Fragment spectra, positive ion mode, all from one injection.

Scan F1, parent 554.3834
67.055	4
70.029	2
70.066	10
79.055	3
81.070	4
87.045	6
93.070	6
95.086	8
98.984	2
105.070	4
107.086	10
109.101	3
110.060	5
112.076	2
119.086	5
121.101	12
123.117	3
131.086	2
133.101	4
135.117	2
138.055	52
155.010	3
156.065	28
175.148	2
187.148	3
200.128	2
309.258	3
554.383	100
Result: Ion formula probably C34H52NO5+. CE 27.5.
Peak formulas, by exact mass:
  67.055: C5H7+
  70.029: C3H4NO+
  70.066: C4H8N+
  79.055: C6H7+
  81.070: C6H9+
  87.045: C4H7O2+
  93.070: C7H9+
  95.086: C7H11+
  105.070: C8H9+
  107.086: C8H11+
  109.101: C8H13+
  110.060: C6H8NO+
  112.076: C6H10NO+
  119.086: C9H11+
  121.101: C9H13+
  123.117: C9H15+
  131.086: C10H11+
  133.101: C10H13+
  135.117: C10H15+
  138.055: C7H8NO2+
  156.065: C7H10NO3+
  175.148: C13H19+
  187.148: C14H19+
  200.128: C10H18NO3+
  309.258: C23H33+
  554.383: C34H52NO5+ precursor

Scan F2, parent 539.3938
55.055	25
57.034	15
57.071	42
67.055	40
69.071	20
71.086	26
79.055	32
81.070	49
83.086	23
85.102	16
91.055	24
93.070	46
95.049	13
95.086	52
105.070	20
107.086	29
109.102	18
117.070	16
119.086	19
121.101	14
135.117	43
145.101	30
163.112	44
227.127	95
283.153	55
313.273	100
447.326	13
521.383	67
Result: Ion formula probably C31H55O7+. CE 27.5.
Peak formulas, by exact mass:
  55.055: C4H7+
  57.034: C3H5O+
  57.071: C4H9+
  67.055: C5H7+
  69.071: C5H9+
  71.086: C5H11+
  79.055: C6H7+
  81.070: C6H9+
  83.086: C6H11+
  85.102: C6H13+
  91.055: C7H7+
  93.070: C7H9+
  95.049: C6H7O+
  95.086: C7H11+
  105.070: C8H9+
  107.086: C8H11+
  109.102: C8H13+
  117.070: C9H9+
  119.086: C9H11+
  121.101: C9H13+
  135.117: C10H15+
  145.101: C11H13+
  163.112: C11H15O+
  227.127: C12H19O4+
  313.273: C19H37O3+
  521.383: C31H53O6+ (H2O lost)

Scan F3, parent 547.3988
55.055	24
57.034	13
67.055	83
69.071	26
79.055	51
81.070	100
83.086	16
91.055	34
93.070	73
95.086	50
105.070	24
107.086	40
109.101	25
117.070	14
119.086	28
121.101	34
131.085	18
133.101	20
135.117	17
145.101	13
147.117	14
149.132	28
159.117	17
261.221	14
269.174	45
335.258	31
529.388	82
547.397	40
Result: Ion formula probably C33H55O6+. CE 27.5.
Peak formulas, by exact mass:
  55.055: C4H7+
  57.034: C3H5O+
  67.055: C5H7+
  69.071: C5H9+
  79.055: C6H7+
  81.070: C6H9+
  83.086: C6H11+
  91.055: C7H7+
  93.070: C7H9+
  95.086: C7H11+
  105.070: C8H9+
  107.086: C8H11+
  109.101: C8H13+
  117.070: C9H9+
  119.086: C9H11+
  121.101: C9H13+
  131.085: C10H11+
  133.101: C10H13+
  135.117: C10H15+
  145.101: C11H13+
  147.117: C11H15+
  149.132: C11H17+
  159.117: C12H15+
  261.221: C18H29O+
  269.174: C15H25O4+
  335.258: C21H35O3+
  529.388: C33H53O5+ (H2O lost)
  547.397: C33H55O6+ precursor

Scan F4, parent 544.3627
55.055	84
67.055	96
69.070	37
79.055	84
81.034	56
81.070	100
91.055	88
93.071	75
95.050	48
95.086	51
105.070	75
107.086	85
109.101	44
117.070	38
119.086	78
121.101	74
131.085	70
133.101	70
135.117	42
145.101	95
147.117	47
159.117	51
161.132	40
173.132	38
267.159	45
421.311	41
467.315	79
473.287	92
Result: Fragments with one fitting formula: 173.132 C13H17+, 161.132 C12H17+, 159.117 C12H15+, 147.117 C11H15+, 145.101 C11H13+, 135.117 C10H15+, 133.101 C10H13+, 131.085 C10H11+, 121.101 C9H13+, 119.086 C9H11+, 117.070 C9H9+, 109.101 C8H13+, 107.086 C8H11+, 105.070 C8H9+, 95.086 C7H11+, 95.050 C6H7O+, 93.071 C7H9+, 81.070 C6H9+, 81.034 C5H5O+, 79.055 C6H7+, 69.070 C5H9+. Formula: undetermined. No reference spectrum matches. CE 27.5.

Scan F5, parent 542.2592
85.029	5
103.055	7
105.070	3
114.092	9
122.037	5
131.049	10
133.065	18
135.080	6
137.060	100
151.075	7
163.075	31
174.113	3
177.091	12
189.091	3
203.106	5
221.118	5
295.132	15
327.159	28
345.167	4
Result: [M+NH4]+ of C26H36O11; a weak lead is Secoisolariciresinol monoglucoside, COc1cc(CC(CO)C(COC2OC(CO)C(O)C(O)C2O)Cc2ccc(O)c(OC)c2)ccc1O or something close to it. Class: Lignan glycosides. CE 27.5.
Chance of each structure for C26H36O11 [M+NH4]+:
  Secoisolariciresinol monoglucoside, COc1cc(CC(CO)C(COC2OC(CO)C(O)C(O)C2O)Cc2ccc(O)c(OC)c2)ccc1O, p=22%
  COc1cc(CC(CO)C(CO)Cc2ccc(OC3OC(CO)C(O)C(O)C3O)c(OC)c2)ccc1O, p=3%
  not listed, p=75%
Peak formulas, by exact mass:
  85.029: C4H5O2+
  103.055: C8H7+
  131.049: C9H7O+
  133.065: C9H9O+
  135.080: C9H11O+
  137.060: C8H9O2+
  151.075: C9H11O2+
  163.075: C10H11O2+
  177.091: C11H13O2+
  203.106: C13H15O2+
  221.118: C13H17O3+
  295.132: C19H19O3+

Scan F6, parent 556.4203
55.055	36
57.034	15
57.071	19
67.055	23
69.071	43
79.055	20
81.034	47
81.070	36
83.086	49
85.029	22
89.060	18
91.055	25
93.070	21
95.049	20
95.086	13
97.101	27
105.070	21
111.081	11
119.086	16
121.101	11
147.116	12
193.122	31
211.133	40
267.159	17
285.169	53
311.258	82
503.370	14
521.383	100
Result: Ion formula probably C31H58NO7+. CE 27.5.
Peak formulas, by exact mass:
  55.055: C4H7+
  57.034: C3H5O+
  57.071: C4H9+
  67.055: C5H7+
  69.071: C5H9+
  79.055: C6H7+
  81.034: C5H5O+
  81.070: C6H9+
  83.086: C6H11+
  85.029: C4H5O2+
  91.055: C7H7+
  93.070: C7H9+
  95.049: C6H7O+
  95.086: C7H11+
  97.101: C7H13+
  105.070: C8H9+
  111.081: C7H11O+
  119.086: C9H11+
  121.101: C9H13+
  147.116: C11H15+
  193.122: C12H17O2+
  211.133: C12H19O3+
  267.159: C15H23O4+
  311.258: C19H35O3+
  521.383: C31H53O6+ (H2O + NH3 lost)

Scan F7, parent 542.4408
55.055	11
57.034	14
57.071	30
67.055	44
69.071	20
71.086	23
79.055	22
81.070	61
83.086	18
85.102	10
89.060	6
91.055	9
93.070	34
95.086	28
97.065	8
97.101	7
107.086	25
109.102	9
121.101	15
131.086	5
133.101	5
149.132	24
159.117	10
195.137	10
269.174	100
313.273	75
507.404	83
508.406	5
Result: Ion formula probably C31H60NO6+. CE 27.5.
Peak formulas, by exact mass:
  55.055: C4H7+
  57.034: C3H5O+
  57.071: C4H9+
  67.055: C5H7+
  69.071: C5H9+
  71.086: C5H11+
  79.055: C6H7+
  81.070: C6H9+
  83.086: C6H11+
  85.102: C6H13+
  91.055: C7H7+
  93.070: C7H9+
  95.086: C7H11+
  97.065: C6H9O+
  97.101: C7H13+
  107.086: C8H11+
  109.102: C8H13+
  121.101: C9H13+
  131.086: C10H11+
  133.101: C10H13+
  149.132: C11H17+
  159.117: C12H15+
  195.137: C12H19O2+
  269.174: C15H25O4+
  507.404: C31H55O5+ (H2O + NH3 lost)

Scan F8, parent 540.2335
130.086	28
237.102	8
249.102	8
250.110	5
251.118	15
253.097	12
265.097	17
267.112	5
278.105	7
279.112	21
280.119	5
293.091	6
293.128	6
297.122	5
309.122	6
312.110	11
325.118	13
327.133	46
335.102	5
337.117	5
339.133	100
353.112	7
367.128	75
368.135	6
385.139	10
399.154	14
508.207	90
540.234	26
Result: Fragments with one fitting formula: 130.086 C6H12NO2+. Candidate ion formulas, none certain: C24H40NNaO9P+, score 0.31. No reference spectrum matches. CE 27.5.

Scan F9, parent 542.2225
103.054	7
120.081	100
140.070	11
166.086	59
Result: Ion formula probably C25H36NO12+. CE 27.5.
Peak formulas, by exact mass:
  103.054: C8H7+
  120.081: C8H10N+
  140.070: C7H10NO2+
  166.086: C9H12NO2+

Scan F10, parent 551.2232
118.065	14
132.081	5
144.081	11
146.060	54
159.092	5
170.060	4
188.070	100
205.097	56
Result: Candidate ion formulas, none certain: C26H35N2O11+, score 0.57. Assuming C26H35N2O11+: fragments: 205.097 C11H13N2O2+, 188.070 C11H10NO2+, 159.092 C10H11N2+, 146.060 C9H8NO+, 144.081 C10H10N+, 132.081 C9H10N+, 118.065 C8H8N+. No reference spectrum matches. CE 27.5.

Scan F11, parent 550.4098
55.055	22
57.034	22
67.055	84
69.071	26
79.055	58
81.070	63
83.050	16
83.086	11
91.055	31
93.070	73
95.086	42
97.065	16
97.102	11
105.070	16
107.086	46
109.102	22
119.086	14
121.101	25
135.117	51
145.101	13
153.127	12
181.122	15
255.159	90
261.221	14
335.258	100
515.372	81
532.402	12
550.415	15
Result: Ion formula probably C32H56NO6+. CE 27.5.
Peak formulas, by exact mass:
  55.055: C4H7+
  57.034: C3H5O+
  67.055: C5H7+
  69.071: C5H9+
  79.055: C6H7+
  81.070: C6H9+
  83.050: C5H7O+
  83.086: C6H11+
  91.055: C7H7+
  93.070: C7H9+
  95.086: C7H11+
  97.065: C6H9O+
  97.102: C7H13+
  105.070: C8H9+
  107.086: C8H11+
  109.102: C8H13+
  119.086: C9H11+
  121.101: C9H13+
  135.117: C10H15+
  145.101: C11H13+
  153.127: C10H17O+
  181.122: C11H17O2+
  255.159: C14H23O4+
  261.221: C18H29O+
  335.258: C21H35O3+
  515.372: C32H51O5+ (H2O + NH3 lost)
  532.402: C32H54NO5+ (H2O lost)
  550.415: C32H56NO6+ precursor

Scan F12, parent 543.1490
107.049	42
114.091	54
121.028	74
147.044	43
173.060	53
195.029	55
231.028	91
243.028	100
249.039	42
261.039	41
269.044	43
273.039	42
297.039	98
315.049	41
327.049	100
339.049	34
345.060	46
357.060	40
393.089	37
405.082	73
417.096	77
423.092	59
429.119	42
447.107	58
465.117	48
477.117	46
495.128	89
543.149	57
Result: Ion formula probably C27H27O12+. CE 27.5.
Peak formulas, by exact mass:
  107.049: C7H7O+
  121.028: C7H5O2+
  147.044: C9H7O2+
  173.060: C11H9O2+
  195.029: C9H7O5+
  231.028: C12H7O5+
  243.028: C13H7O5+
  249.039: C12H9O6+
  261.039: C13H9O6+
  269.044: C15H9O5+
  273.039: C14H9O6+
  297.039: C16H9O6+
  315.049: C16H11O7+
  405.082: C19H17O10+
  423.092: C19H19O11+
  429.119: C22H21O9+
  447.107: C25H19O8+ (C2H8O4 lost)
  465.117: C25H21O9+ (C2H6O3 lost)
  477.117: C26H21O9+ (CH6O3 lost)
  495.128: C26H23O10+ (CH4O2 lost)
  543.149: C27H27O12+ precursor

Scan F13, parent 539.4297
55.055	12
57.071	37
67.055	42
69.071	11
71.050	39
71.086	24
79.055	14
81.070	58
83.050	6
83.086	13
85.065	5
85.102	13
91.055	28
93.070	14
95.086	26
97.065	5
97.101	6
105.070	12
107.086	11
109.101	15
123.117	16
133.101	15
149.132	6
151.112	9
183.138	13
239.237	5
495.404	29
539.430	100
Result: Fragments with one fitting formula: 151.112 C10H15O+, 133.101 C10H13+, 123.117 C9H15+, 109.101 C8H13+, 107.086 C8H11+, 105.070 C8H9+, 97.101 C7H13+, 97.065 C6H9O+, 95.086 C7H11+, 93.070 C7H9+, 91.055 C7H7+, 85.102 C6H13+, 85.065 C5H9O+, 83.086 C6H11+, 83.050 C5H7O+, 81.070 C6H9+, 79.055 C6H7+. Formula: undetermined. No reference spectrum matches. CE 27.5.

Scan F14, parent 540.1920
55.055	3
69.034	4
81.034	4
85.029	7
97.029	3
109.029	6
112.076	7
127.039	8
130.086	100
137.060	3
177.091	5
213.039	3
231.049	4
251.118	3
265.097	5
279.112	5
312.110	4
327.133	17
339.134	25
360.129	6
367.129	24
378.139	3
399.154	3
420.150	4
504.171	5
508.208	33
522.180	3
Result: Fragments with one fitting formula: 130.086 C6H12NO2+, 127.039 C6H7O3+, 112.076 C6H10NO+, 109.029 C6H5O2+, 85.029 C4H5O2+. Formula: undetermined. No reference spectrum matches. CE 27.5.

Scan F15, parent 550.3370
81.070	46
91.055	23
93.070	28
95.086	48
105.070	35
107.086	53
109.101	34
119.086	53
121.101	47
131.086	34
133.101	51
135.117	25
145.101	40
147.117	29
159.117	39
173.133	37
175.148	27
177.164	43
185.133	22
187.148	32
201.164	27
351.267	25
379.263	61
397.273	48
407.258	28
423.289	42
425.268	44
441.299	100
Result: Ion formula probably C30H48NO8+. CE 27.5.
Peak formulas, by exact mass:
  81.070: C6H9+
  91.055: C7H7+
  93.070: C7H9+
  95.086: C7H11+
  105.070: C8H9+
  107.086: C8H11+
  109.101: C8H13+
  119.086: C9H11+
  121.101: C9H13+
  131.086: C10H11+
  133.101: C10H13+
  135.117: C10H15+
  145.101: C11H13+
  147.117: C11H15+
  159.117: C12H15+
  173.133: C13H17+
  175.148: C13H19+
  177.164: C13H21+
  185.133: C14H17+
  187.148: C14H19+
  201.164: C15H21+
  407.258: C27H35O3+
  423.289: C28H39O3+
  441.299: C28H41O4+

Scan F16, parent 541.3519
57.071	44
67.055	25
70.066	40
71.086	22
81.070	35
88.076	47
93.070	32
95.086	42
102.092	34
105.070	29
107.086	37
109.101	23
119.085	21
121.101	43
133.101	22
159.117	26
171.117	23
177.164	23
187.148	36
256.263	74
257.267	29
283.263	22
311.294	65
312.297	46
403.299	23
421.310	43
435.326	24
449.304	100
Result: Fragments with one fitting formula: 171.117 C13H15+, 159.117 C12H15+, 133.101 C10H13+, 121.101 C9H13+, 119.085 C9H11+, 109.101 C8H13+, 107.086 C8H11+, 105.070 C8H9+, 102.092 C5H12NO+, 95.086 C7H11+, 93.070 C7H9+, 88.076 C4H10NO+, 81.070 C6H9+, 71.086 C5H11+. Formula: undetermined. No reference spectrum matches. CE 27.5.

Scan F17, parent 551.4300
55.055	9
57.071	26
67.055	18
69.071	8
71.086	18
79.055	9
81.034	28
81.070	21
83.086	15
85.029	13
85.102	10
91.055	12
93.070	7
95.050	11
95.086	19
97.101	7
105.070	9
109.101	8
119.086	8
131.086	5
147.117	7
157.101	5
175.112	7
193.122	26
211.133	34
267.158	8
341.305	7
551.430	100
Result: Ion formula probably C33H59O6+. CE 27.5.
Peak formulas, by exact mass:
  55.055: C4H7+
  57.071: C4H9+
  67.055: C5H7+
  69.071: C5H9+
  71.086: C5H11+
  79.055: C6H7+
  81.034: C5H5O+
  81.070: C6H9+
  83.086: C6H11+
  85.029: C4H5O2+
  85.102: C6H13+
  91.055: C7H7+
  93.070: C7H9+
  95.050: C6H7O+
  95.086: C7H11+
  97.101: C7H13+
  105.070: C8H9+
  109.101: C8H13+
  119.086: C9H11+
  131.086: C10H11+
  147.117: C11H15+
  157.101: C12H13+
  175.112: C12H15O+
  193.122: C12H17O2+
  211.133: C12H19O3+
  341.305: C21H41O3+
  551.430: C33H59O6+ precursor

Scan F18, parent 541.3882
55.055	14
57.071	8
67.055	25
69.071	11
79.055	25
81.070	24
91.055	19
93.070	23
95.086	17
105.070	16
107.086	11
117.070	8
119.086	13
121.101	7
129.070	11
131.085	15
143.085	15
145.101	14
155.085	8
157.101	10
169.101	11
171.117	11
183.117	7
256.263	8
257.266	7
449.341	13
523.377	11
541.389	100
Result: Fragments with one fitting formula: 171.117 C13H15+, 169.101 C13H13+, 157.101 C12H13+, 145.101 C11H13+, 143.085 C11H11+, 131.085 C10H11+, 129.070 C10H9+, 121.101 C9H13+, 119.086 C9H11+, 117.070 C9H9+, 107.086 C8H11+, 105.070 C8H9+, 95.086 C7H11+, 93.070 C7H9+, 91.055 C7H7+, 81.070 C6H9+, 79.055 C6H7+. Formula: undetermined. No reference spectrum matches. CE 27.5.

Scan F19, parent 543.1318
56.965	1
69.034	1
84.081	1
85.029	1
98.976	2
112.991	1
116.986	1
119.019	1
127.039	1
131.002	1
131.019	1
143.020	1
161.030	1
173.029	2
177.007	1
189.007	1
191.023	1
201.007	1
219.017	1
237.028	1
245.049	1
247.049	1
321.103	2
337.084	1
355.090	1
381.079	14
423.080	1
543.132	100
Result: Fragments with one fitting formula: 127.039 C6H7O3+, 85.029 C4H5O2+. Formula: undetermined. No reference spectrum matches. CE 27.5.

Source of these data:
Source given for the study: Ziziphus jujuba
Instrument: Q Exactive
Study: Reference metabolome of Ziziphus jujuba, several tissues, redundant spectra removed
